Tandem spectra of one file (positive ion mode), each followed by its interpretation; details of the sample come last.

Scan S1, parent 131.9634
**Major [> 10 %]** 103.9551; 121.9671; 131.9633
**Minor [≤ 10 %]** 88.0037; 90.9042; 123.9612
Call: Likely inorganic or metal-containing ion. tR 609 s.

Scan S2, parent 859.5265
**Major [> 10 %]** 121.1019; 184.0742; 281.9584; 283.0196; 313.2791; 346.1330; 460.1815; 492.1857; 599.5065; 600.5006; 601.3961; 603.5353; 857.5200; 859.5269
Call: Formula: undetermined. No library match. tR 610 s.

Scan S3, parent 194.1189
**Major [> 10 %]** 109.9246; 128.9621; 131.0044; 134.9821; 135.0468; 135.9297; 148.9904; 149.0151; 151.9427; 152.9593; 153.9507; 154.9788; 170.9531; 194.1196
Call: Best ion formula, uncertain: C11H16NO2+. This scan alone may not settle the call. Much of the strong signal is not assigned to this ion. tR 609 s.

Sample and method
Sample origin: Mus musculus
Mass spectrometer: maXis 4G
Study design: Plasma from portal vein and peripheral blood of germ-free and specific-pathogen-free mice was profiled to see how the gut microbiota shapes circulating metabolites such as bile acids. Each sample was run undiluted and at 10x dilution.
Dose: 10x dilution
Setting: specific-pathogen-free
Extract: methanol
Material: portal vein blood plasma
Title: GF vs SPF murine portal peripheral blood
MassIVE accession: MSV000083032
